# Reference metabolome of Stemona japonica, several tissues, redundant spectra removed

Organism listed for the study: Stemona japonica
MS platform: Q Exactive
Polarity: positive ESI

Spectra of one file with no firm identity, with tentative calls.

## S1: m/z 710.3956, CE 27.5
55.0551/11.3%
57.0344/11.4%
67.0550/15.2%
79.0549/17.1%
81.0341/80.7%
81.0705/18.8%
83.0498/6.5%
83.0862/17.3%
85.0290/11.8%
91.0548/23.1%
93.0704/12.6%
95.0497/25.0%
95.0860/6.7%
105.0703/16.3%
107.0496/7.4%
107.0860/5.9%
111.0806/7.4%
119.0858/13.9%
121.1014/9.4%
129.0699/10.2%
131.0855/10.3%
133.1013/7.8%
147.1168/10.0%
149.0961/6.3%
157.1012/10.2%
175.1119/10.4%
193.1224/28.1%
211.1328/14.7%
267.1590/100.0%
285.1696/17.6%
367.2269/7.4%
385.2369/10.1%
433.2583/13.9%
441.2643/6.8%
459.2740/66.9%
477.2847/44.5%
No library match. No formula scored well. Fragments with one fitting formula: 157.1012 C12H13+, 149.0961 C10H13O+, 147.1168 C11H15+, 133.1013 C10H13+, 131.0855 C10H11+, 129.0699 C10H9+, 121.1014 C9H13+, 119.0858 C9H11+, 111.0806 C7H11O+, 107.0860 C8H11+, 107.0496 C7H7O+, 105.0703 C8H9+, 95.0860 C7H11+, 95.0497 C6H7O+, 93.0704 C7H9+, 91.0548 C7H7+, 85.0290 C4H5O2+. Commonly read as 91.0548 (benzyl or tropylium), though other structures fit.

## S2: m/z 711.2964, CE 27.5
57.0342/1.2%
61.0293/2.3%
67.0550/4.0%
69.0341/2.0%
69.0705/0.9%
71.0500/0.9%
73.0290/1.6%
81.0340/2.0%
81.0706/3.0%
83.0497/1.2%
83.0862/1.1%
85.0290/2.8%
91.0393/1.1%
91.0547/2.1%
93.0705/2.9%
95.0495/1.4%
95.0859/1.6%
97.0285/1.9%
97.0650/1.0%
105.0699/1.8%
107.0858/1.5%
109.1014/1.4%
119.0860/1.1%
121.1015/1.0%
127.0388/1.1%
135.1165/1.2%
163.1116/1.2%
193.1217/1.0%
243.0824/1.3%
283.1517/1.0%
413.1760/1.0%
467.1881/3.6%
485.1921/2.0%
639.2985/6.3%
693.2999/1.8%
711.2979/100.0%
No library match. No formula scored well. Fragments with one fitting formula: 163.1116 C11H15O+, 135.1165 C10H15+, 127.0388 C6H7O3+, 121.1015 C9H13+, 119.0860 C9H11+, 109.1014 C8H13+, 107.0858 C8H11+, 105.0699 C8H9+, 97.0650 C6H9O+, 97.0285 C5H5O2+, 95.0859 C7H11+, 95.0495 C6H7O+, 93.0705 C7H9+, 91.0547 C7H7+, 91.0393 C3H7O3+, 85.0290 C4H5O2+, 83.0497 C5H7O+, 81.0340 C5H5O+, 73.0290 C3H5O2+, 69.0705 C5H9+, 69.0341 C4H5O+. Commonly read as 91.0547 (benzyl or tropylium), though other structures fit.

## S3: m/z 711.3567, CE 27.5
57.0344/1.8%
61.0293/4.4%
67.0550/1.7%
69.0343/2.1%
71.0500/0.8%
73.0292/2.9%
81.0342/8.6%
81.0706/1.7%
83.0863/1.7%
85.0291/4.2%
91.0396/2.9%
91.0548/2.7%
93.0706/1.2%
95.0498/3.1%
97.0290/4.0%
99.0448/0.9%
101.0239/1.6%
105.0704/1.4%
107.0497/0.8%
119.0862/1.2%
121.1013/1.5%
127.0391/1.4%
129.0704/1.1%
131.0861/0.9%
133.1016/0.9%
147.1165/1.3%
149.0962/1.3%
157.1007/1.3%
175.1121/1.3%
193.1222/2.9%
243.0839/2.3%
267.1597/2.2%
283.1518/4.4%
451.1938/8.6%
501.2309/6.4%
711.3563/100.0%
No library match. No formula scored well. Fragments with one fitting formula: 157.1007 C12H13+, 149.0962 C10H13O+, 147.1165 C11H15+, 133.1016 C10H13+, 131.0861 C10H11+, 129.0704 C10H9+, 127.0391 C6H7O3+, 121.1013 C9H13+, 119.0862 C9H11+, 107.0497 C7H7O+, 105.0704 C8H9+, 101.0239 C4H5O3+, 97.0290 C5H5O2+, 91.0548 C7H7+, 91.0396 C3H7O3+. Commonly read as 91.0548 (benzyl or tropylium), though other structures fit.

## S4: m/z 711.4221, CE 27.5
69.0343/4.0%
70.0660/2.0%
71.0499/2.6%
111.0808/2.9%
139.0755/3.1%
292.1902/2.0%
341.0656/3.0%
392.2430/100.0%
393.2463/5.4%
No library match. Formula candidates: C40H59N2O9+ 0.15.

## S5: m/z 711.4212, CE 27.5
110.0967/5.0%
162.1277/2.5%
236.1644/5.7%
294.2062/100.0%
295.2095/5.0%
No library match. Formula candidates: C40H59N2O9+ 0.27.

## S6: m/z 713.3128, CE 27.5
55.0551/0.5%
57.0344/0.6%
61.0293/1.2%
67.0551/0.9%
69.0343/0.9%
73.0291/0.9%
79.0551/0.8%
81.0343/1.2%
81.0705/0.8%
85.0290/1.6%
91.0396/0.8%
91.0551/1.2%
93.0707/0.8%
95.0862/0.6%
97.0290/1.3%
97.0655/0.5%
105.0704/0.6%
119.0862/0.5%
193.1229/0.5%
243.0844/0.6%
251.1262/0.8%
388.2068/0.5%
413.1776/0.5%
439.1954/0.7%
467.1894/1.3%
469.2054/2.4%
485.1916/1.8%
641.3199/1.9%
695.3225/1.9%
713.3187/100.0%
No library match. No formula scored well. Fragments with one fitting formula: 105.0704 C8H9+, 97.0290 C5H5O2+, 95.0862 C7H11+, 85.0290 C4H5O2+, 81.0705 C6H9+.

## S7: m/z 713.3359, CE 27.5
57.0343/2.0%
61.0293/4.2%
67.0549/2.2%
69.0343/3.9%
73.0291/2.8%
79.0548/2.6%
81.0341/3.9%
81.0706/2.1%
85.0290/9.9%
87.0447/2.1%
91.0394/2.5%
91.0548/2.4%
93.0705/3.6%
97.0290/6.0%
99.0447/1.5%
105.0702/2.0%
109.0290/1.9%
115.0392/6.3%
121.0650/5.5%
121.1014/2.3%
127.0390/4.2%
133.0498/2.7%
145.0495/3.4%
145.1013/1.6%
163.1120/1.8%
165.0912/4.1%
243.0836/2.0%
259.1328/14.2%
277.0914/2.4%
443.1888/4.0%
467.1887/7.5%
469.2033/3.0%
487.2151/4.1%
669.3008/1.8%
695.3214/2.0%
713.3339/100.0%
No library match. Formula candidates: C33H54NaO15+ 0.61. Top candidate: [M+Na]+ of C33H54O15. Under C33H54NaO15+: peaks explained: 487.2151 C21H36NaO11+, 469.2033 C21H34NaO10+, 467.1887 C21H32NaO10+, 443.1888 C19H32NaO10+, 277.0914 C11H17O8+, 259.1328 C16H19O3+, 243.0836 C9H16NaO6+, 165.0912 C10H13O2+, 163.1120 C11H15O+, 145.1013 C11H13+, 145.0495 C6H9O4+, 133.0498 C5H9O4+, 127.0390 C6H7O3+, 121.1014 C9H13+, 121.0650 C8H9O+, 115.0392 C5H7O3+, 109.0290 C6H5O2+, 105.0702 C8H9+, 99.0447 C5H7O2+, 97.0290 C5H5O2+, 93.0705 C7H9+, 91.0548 C7H7+, 91.0394 C3H7O3+, 87.0447 C4H7O2+, 85.0290 C4H5O2+, 81.0706 C6H9+, 81.0341 C5H5O+, 79.0548 C6H7+, 73.0291 C3H5O2+, 69.0343 C4H5O+, 67.0549 C5H7+, 61.0293 C2H5O2+, 57.0343 C3H5O+.

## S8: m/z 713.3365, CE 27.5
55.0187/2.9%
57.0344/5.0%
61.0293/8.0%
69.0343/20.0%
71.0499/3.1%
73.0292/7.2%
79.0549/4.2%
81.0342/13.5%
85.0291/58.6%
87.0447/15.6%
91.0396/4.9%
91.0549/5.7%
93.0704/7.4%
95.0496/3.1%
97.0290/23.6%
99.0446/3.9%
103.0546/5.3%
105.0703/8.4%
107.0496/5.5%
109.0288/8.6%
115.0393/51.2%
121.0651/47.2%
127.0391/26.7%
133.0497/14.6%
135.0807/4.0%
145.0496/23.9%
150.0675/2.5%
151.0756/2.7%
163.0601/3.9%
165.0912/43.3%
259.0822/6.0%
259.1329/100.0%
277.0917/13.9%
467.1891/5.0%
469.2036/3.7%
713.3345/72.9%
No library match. No formula scored well. Fragments with one fitting formula: 145.0496 C6H9O4+, 133.0497 C5H9O4+, 127.0391 C6H7O3+, 121.0651 C8H9O+, 115.0393 C5H7O3+, 109.0288 C6H5O2+, 107.0496 C7H7O+, 105.0703 C8H9+, 103.0546 C8H7+, 97.0290 C5H5O2+, 93.0704 C7H9+, 87.0447 C4H7O2+.
